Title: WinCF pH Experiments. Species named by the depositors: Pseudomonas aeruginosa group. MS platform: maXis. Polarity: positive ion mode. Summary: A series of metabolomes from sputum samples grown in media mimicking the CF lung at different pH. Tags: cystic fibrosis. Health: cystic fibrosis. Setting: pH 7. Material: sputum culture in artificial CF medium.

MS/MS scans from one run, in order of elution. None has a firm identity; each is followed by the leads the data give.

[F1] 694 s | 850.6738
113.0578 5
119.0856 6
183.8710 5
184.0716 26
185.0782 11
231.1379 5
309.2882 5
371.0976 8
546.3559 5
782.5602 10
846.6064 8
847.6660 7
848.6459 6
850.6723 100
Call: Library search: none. No confident formula. By mass alone: 119.0856 C9H11+.

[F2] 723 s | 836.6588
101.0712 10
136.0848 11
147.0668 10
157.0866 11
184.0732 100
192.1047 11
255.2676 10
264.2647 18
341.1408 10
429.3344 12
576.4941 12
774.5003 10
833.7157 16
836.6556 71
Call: Tentative composition C49H91NO7P+.
Peak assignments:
836.6556: C49H91NO7P+ precursor
429.3344: C28H45O3+
255.2676: C17H35O+
184.0732: C5H15NO4P+
157.0866: C8H13O3+

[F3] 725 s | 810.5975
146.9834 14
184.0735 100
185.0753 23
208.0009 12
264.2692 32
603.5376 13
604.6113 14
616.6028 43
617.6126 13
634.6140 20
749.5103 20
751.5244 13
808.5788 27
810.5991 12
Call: Probably PC 38:4, C46H84NO8P, as [M+H]+.
Peak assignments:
810.5991: C46H85NO8P+ precursor
751.5244: C43H76O8P+ loss of C3H9N
634.6140: C41H80NO3+
616.6028: C41H78NO2+
603.5376: C39H71O4+
264.2692: C18H34N+
208.0009: C5H7NO6P+
184.0735: C5H15NO4P+
146.9834: C4H4O4P+

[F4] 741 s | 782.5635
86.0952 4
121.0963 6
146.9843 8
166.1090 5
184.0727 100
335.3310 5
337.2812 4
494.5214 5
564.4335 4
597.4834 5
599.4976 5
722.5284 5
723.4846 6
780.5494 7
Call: C44H81NO8P+; most likely C44H80NO8P as [M+H]+. No structure assigned. This scan alone may not settle the call.
Peak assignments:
335.3310: C23H43O+
184.0727: C5H15NO4P+
146.9843: C4H4O4P+

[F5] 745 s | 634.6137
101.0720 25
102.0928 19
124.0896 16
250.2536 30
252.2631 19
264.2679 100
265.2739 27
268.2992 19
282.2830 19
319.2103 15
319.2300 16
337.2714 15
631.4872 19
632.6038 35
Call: Tentatively the lipid Cer 41:1;O3 (C41H81NO4, [M+H-H2O]+).

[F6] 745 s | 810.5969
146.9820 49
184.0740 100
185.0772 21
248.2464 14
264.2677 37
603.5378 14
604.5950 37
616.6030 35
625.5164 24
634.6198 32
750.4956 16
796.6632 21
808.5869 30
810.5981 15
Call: Tentative composition C46H85NO8P+. Class: Glycerophospholipids.
Peak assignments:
810.5981: C46H85NO8P+ precursor
616.6030: C41H78NO2+
603.5378: C39H71O4+
264.2677: C18H34N+
184.0740: C5H15NO4P+

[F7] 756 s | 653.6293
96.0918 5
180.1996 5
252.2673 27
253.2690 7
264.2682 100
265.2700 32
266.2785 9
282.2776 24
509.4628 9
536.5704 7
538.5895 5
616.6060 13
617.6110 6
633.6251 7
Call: Tentatively the lipid Cer 41:1;O3 (C41H81NO4, [M+H]+). The selected precursor is its M+1 isotope peak.

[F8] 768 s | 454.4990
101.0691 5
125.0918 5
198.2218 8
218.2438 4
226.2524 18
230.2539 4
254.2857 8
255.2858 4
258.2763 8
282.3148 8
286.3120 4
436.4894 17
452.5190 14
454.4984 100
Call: Tentative composition C30H64NO+.

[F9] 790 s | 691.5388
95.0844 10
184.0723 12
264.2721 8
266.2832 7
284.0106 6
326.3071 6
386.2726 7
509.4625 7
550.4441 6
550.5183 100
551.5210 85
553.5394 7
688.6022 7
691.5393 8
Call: Tentative composition C37H76N2O7P+.
Peak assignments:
691.5393: C37H76N2O7P+ precursor
550.5183: C35H68NO3+
326.3071: C20H40NO2+
266.2832: C18H36N+
184.0723: C5H15NO4P+
95.0844: C7H11+
